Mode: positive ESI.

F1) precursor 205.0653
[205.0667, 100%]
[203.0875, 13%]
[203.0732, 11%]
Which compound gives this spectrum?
Ion formula probably C7H13N2O3S+. This ion alone may not settle the call. Eluted at 0.7 min.

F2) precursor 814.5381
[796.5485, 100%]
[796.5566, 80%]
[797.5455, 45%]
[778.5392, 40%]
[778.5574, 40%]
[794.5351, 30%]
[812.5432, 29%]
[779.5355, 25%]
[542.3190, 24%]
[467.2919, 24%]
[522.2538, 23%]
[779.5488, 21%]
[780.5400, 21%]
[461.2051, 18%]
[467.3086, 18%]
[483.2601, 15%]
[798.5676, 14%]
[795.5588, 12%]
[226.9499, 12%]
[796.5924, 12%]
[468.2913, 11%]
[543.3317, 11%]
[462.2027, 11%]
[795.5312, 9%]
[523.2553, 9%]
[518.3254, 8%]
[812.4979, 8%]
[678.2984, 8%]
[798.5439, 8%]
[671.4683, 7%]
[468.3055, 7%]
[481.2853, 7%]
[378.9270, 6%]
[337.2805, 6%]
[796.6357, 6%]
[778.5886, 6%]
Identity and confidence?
Neutral losses: H2S to 780.5400, HCl to 778.5574. Eluted at 0.9 min.

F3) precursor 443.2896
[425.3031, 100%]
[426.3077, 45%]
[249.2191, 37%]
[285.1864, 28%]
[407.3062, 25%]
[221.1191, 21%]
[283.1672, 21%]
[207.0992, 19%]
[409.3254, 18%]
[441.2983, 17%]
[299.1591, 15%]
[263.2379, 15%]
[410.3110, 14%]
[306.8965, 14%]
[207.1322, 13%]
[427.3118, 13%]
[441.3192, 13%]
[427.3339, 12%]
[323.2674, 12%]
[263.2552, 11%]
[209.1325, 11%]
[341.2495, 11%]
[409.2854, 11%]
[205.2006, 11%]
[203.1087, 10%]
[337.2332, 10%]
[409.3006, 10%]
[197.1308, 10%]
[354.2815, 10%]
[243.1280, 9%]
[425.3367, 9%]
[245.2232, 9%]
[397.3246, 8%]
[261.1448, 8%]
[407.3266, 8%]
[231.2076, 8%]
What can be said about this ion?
Neutral losses: H2S to 409.3006, HCl to 407.3062. Eluted at 1.0 min.

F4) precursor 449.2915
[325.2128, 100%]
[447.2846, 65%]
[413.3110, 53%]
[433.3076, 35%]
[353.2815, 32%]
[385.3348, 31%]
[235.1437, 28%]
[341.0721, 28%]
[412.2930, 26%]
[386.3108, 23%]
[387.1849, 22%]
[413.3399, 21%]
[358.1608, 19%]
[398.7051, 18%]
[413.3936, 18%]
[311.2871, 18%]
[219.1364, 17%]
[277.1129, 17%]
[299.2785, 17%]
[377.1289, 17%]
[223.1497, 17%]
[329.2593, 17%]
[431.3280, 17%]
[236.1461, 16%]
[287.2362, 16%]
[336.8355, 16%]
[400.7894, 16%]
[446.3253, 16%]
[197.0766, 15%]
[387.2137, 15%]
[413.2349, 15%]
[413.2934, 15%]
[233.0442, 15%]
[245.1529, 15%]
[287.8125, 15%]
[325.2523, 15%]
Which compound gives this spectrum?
Neutral losses: HCl to 413.3110, C6H10O5 to 287.2362. Eluted at 1.2 min.

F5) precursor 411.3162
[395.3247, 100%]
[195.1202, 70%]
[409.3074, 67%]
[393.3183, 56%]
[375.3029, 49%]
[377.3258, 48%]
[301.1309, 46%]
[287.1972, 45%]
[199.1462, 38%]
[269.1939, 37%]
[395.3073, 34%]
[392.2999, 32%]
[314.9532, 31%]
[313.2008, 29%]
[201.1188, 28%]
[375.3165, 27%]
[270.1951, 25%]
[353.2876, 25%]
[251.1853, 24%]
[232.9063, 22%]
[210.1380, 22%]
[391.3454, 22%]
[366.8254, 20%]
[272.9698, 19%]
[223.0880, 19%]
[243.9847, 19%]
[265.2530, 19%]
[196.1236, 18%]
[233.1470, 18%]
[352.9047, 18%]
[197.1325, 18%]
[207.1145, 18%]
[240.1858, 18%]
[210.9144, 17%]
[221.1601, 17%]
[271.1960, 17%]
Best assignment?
Neutral losses: H2S to 377.3258, C6H10O4 to 265.2530. Eluted at 1.3 min.

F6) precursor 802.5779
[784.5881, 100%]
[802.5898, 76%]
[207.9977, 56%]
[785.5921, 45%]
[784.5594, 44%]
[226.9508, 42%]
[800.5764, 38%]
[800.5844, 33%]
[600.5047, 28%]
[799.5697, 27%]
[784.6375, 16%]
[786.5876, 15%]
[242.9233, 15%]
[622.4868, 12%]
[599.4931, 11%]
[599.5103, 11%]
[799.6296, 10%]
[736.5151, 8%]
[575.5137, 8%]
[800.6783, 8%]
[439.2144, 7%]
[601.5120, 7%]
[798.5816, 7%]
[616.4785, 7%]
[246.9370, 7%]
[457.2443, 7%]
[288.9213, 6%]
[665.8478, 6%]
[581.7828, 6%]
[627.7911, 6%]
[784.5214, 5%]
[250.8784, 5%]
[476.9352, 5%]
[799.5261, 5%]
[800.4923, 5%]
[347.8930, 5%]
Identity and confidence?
Neutral losses: H2O to 784.5594, C8H13NO5 to 599.4931. Eluted at 1.6 min.

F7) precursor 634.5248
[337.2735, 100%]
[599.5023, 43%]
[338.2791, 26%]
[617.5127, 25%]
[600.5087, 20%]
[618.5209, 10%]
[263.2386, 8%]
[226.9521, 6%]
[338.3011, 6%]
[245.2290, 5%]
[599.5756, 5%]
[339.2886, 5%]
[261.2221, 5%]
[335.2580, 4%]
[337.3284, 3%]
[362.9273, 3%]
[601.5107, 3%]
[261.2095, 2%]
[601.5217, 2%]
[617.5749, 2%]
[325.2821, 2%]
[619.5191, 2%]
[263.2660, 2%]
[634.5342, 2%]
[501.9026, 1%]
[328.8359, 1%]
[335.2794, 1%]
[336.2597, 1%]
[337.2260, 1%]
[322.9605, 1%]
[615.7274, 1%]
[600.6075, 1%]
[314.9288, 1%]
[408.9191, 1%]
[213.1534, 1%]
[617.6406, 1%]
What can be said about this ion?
Tentative formulas, best first: C42H68NO3+ 0.30. Eluted at 3.1 min.

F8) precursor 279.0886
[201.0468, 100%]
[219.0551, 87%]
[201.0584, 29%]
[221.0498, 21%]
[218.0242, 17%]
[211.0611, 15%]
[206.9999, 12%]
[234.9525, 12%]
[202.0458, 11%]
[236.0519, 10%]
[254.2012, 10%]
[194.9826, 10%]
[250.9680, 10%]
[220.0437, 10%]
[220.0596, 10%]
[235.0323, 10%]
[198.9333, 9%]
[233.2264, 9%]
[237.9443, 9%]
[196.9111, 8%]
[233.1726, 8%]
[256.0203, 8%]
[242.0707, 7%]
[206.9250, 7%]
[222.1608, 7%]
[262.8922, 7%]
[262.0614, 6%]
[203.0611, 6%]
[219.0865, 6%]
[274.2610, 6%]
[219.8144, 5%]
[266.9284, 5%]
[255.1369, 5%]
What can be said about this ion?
Tentative formulas, best first: C15H11N4O2+ 0.21. Eluted at 3.6 min.

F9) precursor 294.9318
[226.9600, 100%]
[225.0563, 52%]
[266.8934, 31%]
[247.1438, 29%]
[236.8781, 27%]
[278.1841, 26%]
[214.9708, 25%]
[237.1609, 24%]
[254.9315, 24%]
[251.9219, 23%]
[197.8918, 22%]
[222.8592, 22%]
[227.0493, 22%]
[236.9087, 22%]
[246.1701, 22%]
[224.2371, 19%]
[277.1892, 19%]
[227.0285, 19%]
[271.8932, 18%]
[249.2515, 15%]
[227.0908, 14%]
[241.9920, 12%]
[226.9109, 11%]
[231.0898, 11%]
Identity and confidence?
Neutral losses: HNCO to 251.9219, SO3 to 214.9708. Eluted at 4.2 min.

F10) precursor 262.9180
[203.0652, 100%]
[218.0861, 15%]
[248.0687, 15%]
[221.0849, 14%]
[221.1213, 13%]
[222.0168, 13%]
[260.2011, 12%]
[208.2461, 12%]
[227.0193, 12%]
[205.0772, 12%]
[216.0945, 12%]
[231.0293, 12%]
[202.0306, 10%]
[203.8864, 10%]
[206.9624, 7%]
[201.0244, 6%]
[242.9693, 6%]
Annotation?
Ion formula probably C6H3Cl3N2NaO2+. Some main peaks are unassigned, so the spectrum may be mixed. Eluted at 6.5 min.

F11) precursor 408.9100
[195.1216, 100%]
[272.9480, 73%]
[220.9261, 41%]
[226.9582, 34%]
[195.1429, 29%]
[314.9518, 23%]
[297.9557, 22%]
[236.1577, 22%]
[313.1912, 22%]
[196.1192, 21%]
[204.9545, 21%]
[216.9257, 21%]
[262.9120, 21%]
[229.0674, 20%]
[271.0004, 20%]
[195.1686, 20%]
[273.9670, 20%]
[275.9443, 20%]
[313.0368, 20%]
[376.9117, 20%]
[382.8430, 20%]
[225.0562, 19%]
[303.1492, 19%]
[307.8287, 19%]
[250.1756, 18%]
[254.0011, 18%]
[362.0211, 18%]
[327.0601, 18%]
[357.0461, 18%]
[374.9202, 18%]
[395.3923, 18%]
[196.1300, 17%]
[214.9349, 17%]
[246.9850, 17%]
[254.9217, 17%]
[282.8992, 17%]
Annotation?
Neutral losses: H2S to 374.9202. Eluted at 8.1 min.

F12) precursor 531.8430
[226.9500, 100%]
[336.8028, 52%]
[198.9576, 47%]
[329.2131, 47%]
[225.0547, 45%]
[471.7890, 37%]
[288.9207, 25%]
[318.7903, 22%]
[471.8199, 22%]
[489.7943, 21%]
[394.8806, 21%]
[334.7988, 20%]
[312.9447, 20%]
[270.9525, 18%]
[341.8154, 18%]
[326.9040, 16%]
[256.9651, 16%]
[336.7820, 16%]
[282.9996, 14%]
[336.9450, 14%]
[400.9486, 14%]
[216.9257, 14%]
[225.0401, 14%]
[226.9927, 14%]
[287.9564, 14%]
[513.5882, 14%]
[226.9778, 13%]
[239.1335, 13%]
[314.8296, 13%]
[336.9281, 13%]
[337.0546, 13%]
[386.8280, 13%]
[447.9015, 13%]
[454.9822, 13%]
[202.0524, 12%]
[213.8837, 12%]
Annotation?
Neutral losses: C3H6 to 489.7943, C2H4O2 to 471.8199. Eluted at 9.8 min.

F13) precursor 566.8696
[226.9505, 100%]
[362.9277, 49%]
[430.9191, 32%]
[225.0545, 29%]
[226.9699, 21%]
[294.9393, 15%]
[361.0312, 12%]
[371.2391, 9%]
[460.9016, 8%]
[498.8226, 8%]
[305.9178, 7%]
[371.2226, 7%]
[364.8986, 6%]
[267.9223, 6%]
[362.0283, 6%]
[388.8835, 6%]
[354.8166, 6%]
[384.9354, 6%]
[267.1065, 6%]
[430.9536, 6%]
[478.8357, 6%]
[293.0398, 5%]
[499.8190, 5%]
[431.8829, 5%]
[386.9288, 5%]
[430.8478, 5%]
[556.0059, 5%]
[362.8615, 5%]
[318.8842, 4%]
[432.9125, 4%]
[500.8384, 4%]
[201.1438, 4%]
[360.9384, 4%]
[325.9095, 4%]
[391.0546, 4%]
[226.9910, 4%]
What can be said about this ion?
Reads as inorganic or metal-containing ion. A better scan would help confirm this. Eluted at 10.0 min.

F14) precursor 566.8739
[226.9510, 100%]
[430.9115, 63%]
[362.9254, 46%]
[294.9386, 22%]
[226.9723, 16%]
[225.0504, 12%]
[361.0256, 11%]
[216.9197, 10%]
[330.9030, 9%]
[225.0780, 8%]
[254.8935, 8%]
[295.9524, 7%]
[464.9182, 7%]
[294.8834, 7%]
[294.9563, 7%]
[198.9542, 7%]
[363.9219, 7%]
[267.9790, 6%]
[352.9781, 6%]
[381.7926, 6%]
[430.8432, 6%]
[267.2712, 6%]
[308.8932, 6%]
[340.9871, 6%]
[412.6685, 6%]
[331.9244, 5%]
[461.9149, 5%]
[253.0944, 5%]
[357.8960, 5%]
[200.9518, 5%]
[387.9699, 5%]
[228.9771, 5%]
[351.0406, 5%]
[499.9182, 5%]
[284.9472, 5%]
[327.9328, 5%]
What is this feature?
Reads as inorganic or metal-containing ion. A better scan would help confirm this. Eluted at 10.5 min.

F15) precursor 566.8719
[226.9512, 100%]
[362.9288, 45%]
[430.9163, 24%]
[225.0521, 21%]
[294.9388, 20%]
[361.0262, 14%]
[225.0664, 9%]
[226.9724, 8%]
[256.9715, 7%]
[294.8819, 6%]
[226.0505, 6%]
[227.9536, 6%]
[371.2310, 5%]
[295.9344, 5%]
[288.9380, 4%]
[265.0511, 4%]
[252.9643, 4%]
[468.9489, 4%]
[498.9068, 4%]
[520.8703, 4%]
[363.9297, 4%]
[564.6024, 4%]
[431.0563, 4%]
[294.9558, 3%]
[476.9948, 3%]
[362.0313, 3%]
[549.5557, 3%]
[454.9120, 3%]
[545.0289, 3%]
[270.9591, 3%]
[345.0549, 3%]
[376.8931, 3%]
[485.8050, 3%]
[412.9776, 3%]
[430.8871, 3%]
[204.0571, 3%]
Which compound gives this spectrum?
Reads as inorganic or metal-containing ion. Eluted at 11.8 min.

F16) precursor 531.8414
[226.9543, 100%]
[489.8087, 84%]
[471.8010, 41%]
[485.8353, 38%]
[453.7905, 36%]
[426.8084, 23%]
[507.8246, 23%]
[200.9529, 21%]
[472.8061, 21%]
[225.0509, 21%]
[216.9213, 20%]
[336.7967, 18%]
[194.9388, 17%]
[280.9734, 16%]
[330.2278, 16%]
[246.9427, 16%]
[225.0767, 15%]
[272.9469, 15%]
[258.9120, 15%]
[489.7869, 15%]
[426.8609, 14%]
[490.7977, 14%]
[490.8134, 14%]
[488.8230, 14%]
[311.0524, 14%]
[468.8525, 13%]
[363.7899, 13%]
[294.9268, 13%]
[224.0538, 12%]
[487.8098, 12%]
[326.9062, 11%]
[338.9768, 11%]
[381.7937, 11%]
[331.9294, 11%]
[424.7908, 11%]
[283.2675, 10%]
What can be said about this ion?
Neutral losses: C3H6 to 489.7869, CH2O2 to 485.8353, C6H6 to 453.7905. Eluted at 12.5 min.
